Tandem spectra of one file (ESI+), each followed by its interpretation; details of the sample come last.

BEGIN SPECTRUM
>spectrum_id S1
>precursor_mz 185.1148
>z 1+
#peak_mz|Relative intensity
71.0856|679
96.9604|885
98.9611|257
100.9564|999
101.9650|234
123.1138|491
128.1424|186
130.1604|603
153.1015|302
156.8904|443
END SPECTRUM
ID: Fragments with one fitting formula: 71.0856 C5H11+. RT 13.3 min.

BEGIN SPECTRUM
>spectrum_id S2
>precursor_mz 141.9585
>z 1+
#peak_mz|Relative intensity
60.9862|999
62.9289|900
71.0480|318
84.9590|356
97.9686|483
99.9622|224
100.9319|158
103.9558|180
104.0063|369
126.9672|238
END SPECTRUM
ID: Reads as inorganic or metal-containing ion. RT 13.3 min.

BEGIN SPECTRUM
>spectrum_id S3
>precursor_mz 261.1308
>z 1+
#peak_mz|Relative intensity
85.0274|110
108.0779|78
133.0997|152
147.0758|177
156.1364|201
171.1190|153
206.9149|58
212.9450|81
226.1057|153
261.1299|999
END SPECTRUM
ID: Fragments with one fitting formula: 85.0274 C4H5O2+. RT 13.4 min.

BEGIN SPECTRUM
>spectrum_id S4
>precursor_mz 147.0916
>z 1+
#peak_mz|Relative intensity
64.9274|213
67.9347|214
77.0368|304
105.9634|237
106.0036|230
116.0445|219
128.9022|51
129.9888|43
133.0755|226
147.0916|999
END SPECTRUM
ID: The ion is C9H11N2+. A better scan would help confirm this. RT 13.4 min.

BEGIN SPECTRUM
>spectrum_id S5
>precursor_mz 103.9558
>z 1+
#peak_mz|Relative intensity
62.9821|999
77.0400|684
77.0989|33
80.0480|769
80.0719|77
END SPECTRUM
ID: Reads as inorganic or metal-containing ion. A better scan would help confirm this. RT 13.4 min.

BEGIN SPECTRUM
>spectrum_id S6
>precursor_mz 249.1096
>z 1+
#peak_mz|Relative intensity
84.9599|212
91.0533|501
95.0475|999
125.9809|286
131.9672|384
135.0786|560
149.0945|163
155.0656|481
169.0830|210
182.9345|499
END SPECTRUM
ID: Tentative composition C12H18NaO4+. RT 13.4 min.

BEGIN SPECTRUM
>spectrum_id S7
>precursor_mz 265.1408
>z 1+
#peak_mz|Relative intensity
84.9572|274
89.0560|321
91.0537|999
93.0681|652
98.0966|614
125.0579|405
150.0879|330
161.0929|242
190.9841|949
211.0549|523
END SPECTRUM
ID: Fragment formulas: 161.0929 C9H14NaO+, 125.0579 C5H10NaO2+, 91.0537 C7H7+. Tentative composition C13H22NaO4+. RT 13.5 min.

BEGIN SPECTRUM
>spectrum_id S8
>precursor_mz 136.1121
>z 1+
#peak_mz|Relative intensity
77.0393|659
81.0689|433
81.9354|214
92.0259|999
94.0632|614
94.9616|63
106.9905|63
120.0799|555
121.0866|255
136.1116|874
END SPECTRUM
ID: Neutral losses: C3H9N to 77.0393. Peaks explained: 120.0799 C8H10N+, 77.0393 C6H5+. Tentative composition C9H14N+. RT 13.5 min.

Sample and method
Organism or sample type: Homo sapiens
Instrument: 6540 Q-TOF LC/MS
Treatment: IL-12/IL-18 plus anti-CD3/CD28
Time: 16 h
Material: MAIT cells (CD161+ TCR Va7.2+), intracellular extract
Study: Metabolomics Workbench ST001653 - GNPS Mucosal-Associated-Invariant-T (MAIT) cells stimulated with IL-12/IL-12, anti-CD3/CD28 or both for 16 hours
